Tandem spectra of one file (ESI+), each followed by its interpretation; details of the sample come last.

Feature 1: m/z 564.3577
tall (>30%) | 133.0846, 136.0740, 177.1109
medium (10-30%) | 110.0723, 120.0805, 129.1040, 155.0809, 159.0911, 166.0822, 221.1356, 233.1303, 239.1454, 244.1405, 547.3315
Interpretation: Tentative composition C24H54NO13+. Estimated probability 0.76. Eluted at 3.8 min.
Peak formulas, by exact mass: 547.3315: C24H51O13+ (NH3 lost); 233.1303: C18H17+; 177.1109: C8H17O4+; 133.0846: C6H13O3+

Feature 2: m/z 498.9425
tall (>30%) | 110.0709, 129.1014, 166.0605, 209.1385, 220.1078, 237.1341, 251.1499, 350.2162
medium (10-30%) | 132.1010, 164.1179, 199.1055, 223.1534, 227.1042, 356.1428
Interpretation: No confident match or formula. Eluted at 3.8 min.

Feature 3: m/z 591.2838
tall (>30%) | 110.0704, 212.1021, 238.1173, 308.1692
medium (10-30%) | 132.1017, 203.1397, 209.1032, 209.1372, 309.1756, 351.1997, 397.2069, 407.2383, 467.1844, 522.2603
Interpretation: Unknown. Eluted at 3.8 min.

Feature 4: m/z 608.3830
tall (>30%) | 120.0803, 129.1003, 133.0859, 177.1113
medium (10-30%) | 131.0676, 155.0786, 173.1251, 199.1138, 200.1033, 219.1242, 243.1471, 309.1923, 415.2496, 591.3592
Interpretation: Tentative composition C26H58NO14+. Estimated probability 0.85. Eluted at 3.9 min.
Peak formulas, by exact mass: 591.3592: C26H55O14+ (NH3 lost); 415.2496: C18H39O10+; 177.1113: C8H17O4+; 133.0859: C6H13O3+

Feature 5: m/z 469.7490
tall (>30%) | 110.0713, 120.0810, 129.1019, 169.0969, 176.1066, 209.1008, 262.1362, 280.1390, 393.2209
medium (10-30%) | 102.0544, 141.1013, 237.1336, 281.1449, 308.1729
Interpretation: By mass alone: 120.0810 C8H10N+, 102.0544 C4H8NO2+. Possible markers: 120.0810 (phenylalanine immonium). Eluted at 4.0 min.

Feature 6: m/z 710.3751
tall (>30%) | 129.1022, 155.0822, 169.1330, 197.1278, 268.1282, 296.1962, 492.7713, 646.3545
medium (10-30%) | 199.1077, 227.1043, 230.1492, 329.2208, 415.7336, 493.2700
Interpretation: Mass differences fit CH2O2 + H2O to 646.3545. Eluted at 4.0 min.

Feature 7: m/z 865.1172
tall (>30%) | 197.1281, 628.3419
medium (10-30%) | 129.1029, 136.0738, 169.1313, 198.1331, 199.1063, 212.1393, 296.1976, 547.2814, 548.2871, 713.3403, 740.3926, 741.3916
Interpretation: By mass alone: 129.1029 C6H13N2O+. Eluted at 4.0 min.

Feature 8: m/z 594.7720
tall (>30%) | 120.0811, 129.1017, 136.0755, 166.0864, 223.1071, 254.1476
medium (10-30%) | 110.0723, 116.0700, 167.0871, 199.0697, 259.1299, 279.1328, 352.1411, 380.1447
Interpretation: By mass alone: 120.0811 C8H10N+, 116.0700 C5H10NO2+. Possible markers: 120.0811 (phenylalanine immonium). Eluted at 4.1 min.

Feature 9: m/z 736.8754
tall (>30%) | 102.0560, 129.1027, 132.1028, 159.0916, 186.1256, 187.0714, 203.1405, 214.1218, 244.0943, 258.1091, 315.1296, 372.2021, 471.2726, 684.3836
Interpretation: By mass alone: 132.1028 C6H14NO2+, 129.1027 C6H13N2O+. Eluted at 4.3 min.

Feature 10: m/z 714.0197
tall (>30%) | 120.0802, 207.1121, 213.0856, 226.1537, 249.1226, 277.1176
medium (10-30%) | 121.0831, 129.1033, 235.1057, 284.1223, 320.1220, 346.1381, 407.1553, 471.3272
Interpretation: By mass alone: 120.0802 C8H10N+. Possible markers: 120.0802 (phenylalanine immonium). Eluted at 4.5 min.

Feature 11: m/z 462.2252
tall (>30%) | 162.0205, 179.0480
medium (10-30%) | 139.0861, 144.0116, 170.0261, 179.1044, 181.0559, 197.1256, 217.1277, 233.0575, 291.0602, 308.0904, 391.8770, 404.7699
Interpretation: Tentative composition C20H36N3O7S+. Likely class: Carboxylic acids and derivatives. Estimated probability 0.54. Eluted at 4.5 min.
Peak formulas, by exact mass: 308.0904: C10H18N3O6S+; 170.0261: C7H8NO2S+; 162.0205: C5H8NO3S+; 144.0116: C5H6NO2S+; 139.0861: C7H11N2O+

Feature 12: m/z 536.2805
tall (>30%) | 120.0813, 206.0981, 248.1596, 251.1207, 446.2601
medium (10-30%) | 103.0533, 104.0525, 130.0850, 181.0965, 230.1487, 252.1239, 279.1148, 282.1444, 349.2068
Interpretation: Tentative composition C28H42NO9+. The call may need more than this one scan. Eluted at 4.7 min.

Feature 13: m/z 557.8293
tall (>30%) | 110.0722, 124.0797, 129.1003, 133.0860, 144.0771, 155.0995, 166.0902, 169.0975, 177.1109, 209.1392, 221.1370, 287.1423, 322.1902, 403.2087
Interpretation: Not annotated. Eluted at 4.9 min.

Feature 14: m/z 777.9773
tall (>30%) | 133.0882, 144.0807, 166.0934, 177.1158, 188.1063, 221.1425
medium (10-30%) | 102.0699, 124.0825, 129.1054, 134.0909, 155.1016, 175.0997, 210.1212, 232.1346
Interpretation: By mass alone: 144.0807 C10H10N+. Eluted at 5.4 min.

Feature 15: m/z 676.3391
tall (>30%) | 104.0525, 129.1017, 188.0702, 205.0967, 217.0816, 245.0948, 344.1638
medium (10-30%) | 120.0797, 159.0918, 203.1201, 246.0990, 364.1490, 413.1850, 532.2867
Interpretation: Unassigned. Eluted at 6.4 min.

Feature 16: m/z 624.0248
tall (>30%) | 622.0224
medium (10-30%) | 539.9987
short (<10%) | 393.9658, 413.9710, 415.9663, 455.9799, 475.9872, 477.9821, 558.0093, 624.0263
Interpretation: Reads as inorganic or metal-containing ion. This scan alone may not settle the call. Estimated probability 0.74. Eluted at 6.7 min.

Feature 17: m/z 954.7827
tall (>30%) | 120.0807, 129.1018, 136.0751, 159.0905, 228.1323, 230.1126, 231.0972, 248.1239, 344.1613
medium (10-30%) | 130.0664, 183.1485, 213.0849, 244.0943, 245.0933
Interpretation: By mass alone: 120.0807 C8H10N+. Possible markers: 120.0807 (phenylalanine immonium). Eluted at 6.9 min.

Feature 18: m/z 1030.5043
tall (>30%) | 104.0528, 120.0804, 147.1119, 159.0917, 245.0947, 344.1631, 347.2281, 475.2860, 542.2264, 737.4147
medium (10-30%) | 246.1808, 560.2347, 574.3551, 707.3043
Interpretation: By mass alone: 120.0804 C8H10N+. Possible markers: 120.0804 (phenylalanine immonium). Eluted at 7.0 min.

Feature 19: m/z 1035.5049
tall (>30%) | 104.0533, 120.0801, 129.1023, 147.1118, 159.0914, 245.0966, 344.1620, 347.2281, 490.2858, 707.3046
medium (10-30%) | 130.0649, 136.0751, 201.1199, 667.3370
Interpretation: By mass alone: 147.1118 C6H15N2O2+, 130.0649 C9H8N+, 120.0801 C8H10N+. Possible markers: 130.0649 (indole methylene), 120.0801 (phenylalanine immonium). Eluted at 7.1 min.

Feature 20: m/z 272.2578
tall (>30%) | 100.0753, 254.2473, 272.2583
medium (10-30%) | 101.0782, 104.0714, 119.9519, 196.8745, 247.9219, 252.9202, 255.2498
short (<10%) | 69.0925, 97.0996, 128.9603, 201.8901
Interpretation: Ion C16H34NO2+, likely [M+H]+ of C16H33NO2; structure open. Estimated probability 0.75. Eluted at 7.4 min.
Peak formulas, by exact mass: 272.2583: C16H34NO2+ (precursor); 254.2473: C16H32NO+ (H2O lost); 104.0714: C4H10NO2+; 100.0753: C5H10NO+; 97.0996: C7H13+

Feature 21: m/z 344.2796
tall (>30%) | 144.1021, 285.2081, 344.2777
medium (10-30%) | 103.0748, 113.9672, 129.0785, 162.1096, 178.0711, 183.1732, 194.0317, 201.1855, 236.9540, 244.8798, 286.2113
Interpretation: The ion is C19H38NO4+. Eluted at 7.5 min.

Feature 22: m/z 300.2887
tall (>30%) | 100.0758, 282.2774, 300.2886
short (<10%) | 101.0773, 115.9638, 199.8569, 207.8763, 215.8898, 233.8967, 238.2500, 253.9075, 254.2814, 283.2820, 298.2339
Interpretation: Tentatively the lipid SPB 18:1;O2 (C18H37NO2, [M+H]+). Estimated probability 0.58. Eluted at 8.3 min.
Peak formulas, by exact mass: 300.2886: C18H38NO2+ (precursor); 282.2774: C18H36NO+ (H2O lost); 254.2814: C17H36N+ (CH2O2 lost); 100.0758: C5H10NO+

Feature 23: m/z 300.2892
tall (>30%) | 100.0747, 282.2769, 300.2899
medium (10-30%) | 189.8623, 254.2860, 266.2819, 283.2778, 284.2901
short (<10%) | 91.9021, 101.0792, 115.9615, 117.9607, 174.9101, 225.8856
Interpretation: Tentatively the lipid SPB 18:1;O2 (C18H37NO2, [M+H]+). Estimated probability 0.58. Eluted at 8.4 min.
Peak formulas, by exact mass: 300.2899: C18H38NO2+ (precursor); 282.2769: C18H36NO+ (H2O lost); 100.0747: C5H10NO+

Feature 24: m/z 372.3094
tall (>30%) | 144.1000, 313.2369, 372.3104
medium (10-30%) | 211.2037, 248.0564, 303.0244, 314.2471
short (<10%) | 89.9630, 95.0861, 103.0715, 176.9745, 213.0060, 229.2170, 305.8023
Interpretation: The ion is C21H42NO4+. Eluted at 8.4 min.

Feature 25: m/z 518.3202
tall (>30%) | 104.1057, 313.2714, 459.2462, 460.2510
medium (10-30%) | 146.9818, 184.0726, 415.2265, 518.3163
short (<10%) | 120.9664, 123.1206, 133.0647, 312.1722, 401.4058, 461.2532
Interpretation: Likely the lipid LPC 16:0 (C24H50NO7P, [M+Na]+). Estimated probability 0.89. Eluted at 8.7 min.
Peak formulas, by exact mass: 518.3163: C24H50NNaO7P+ (precursor); 459.2462: C21H41NaO7P+ (C3H9N lost); 313.2714: C19H37O3+; 146.9818: C2H5NaO4P+; 133.0647: C9H9O+; 104.1057: C5H14NO+

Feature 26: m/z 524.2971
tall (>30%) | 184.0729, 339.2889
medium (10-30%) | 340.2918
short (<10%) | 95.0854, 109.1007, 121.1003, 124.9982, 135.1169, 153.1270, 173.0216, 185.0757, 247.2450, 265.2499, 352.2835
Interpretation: Likely the lipid LPS 18:1 (C24H46NO9P, [M+H]+). Estimated probability 0.80. Eluted at 8.9 min.
Peak formulas, by exact mass: 352.2835: C21H38NO3+; 339.2889: C21H39O3+; 265.2499: C18H33O+; 184.0729: C5H15NO4P+; 135.1169: C10H15+; 121.1003: C9H13+

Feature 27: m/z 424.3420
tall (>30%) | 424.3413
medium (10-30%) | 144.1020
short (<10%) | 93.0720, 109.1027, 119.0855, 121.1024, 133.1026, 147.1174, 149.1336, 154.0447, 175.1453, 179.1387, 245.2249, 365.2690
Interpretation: The ion is C25H46NO4+. This scan alone may not settle the call. Eluted at 8.9 min.

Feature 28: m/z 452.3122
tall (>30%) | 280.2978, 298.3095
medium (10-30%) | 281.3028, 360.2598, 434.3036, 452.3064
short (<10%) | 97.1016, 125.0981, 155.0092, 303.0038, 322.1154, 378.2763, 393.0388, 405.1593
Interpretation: Tentative composition C22H47NO6P+. Estimated probability 0.80. Eluted at 9.2 min.
Peak formulas, by exact mass: 434.3036: C22H45NO5P+ (H2O lost); 378.2763: C19H41NO4P+ (C3H6O2 lost); 298.3095: C19H40NO+; 280.2978: C19H38N+; 155.0092: C3H8O5P+; 97.1016: C7H13+

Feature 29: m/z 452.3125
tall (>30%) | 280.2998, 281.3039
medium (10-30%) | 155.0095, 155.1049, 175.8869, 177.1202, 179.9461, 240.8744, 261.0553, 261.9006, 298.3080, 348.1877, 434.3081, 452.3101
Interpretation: Ion C22H47NO6P+, likely [M+H]+ of C22H46NO6P; structure open. This scan alone may not settle the call. Estimated probability 0.91. Eluted at 9.2 min.
Peak formulas, by exact mass: 452.3101: C22H47NO6P+ (precursor); 298.3080: C19H40NO+; 280.2998: C19H38N+; 155.1049: C9H15O2+; 155.0095: C3H8O5P+

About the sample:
Species: Homo sapiens
Mass spectrometer: maXis
This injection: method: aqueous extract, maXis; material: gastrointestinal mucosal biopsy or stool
Data set: Human dataset
